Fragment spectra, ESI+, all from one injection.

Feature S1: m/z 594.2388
intense	478.2609 [C22H40NO10+ (C4H4S2 lost)], 462.2637, 460.2495 [C23H40O7S+•], 335.2362 [C24H31O+], 208.0636 [C7H14NO4S+], 126.0215 [C2H8NO3S+]
moderate	480.2706 [C26H40O8+•], 479.2630, 463.2678, 461.2533, 353.2462 [C24H33O2+], 337.2506 [C24H33O+], 336.2393, 317.2245 [C24H29+], 253.1584 [C18H21O+], 229.1580 [C16H21O+], 227.1426 [C16H19O+], 209.1323 [C16H17+]
faint	352.1554 [C18H26NO4S+], 319.2395 [C24H31+], 235.1468 [C18H19+], 199.1481 [C15H19+]
Assignment: Ion C26H44NO10S2+, likely [M+H]+ of C26H43NO10S2; structure open. Class: Steroids and steroid derivatives. Retention 2.0 min.
Candidates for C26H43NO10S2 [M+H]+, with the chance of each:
- CC(CCC(=O)NCCS(=O)(=O)O)C1CCC2C3C(=O)CC4CC(OS(=O)(=O)O)CCC4(C)C3CC(O)C12C (in silico): 0.04
- CC(CCC(=O)NCCS(=O)(=O)O)C1CCC2C3C(OS(=O)(=O)O)CC4CC(=O)CCC4(C)C3CC(O)C12C (in silico): 0.03
- CC(CCC(=O)NCCS(=O)(=O)O)C1CCC2C3C(O)CC4CC(=O)CCC4(C)C3CC(OS(=O)(=O)O)C12C (in silico): 0.03
- none of these: 0.90

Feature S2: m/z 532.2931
intense	335.2352 [C24H31O+ (C2H15NO7S lost)], 213.1230
moderate	478.2592, 461.2590, 460.2524 [C26H38NO4S+ (H8O4 lost)], 353.2462 [C24H33O2+ (C2H13NO6S lost)], 336.2426 [C24H32O+•], 317.2234, 253.1575 [C18H21O+], 245.1282, 227.1418 [C16H19O+], 217.1326, 211.1440, 209.0934, 208.0622 [C7H14NO4S+], 199.1487 [C15H19+], 187.1458, 169.0982, 157.1008 [C12H13+], 126.0218 [C2H8NO3S+], 116.0717, 110.0719
Assignment: Tentative composition C26H46NO8S+. Retention 2.0 min.

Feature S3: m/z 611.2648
intense	462.2668 [C22H40NO9+ (C4H7NOS2 lost)]
moderate	480.2749, 463.2690, 337.2515, 319.2408
faint	498.2852, 481.2814 [C23H45O8S+ (C3H2N2O2S lost)], 338.2547, 227.1424 [C16H19O+], 209.1325, 208.0632 [C7H14NO4S+], 126.0207
Assignment: Ion C26H47N2O10S2+, likely [M+NH4]+ of C26H43NO10S2; structure open. This scan alone may not settle the call. Retention 2.0 min.

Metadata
Species: Mus musculus
Acquired on: impact
Genotype: ApoE knockout
Material: feces
Project: ApoE-Knockout Mice Hypoxia Antibiotics
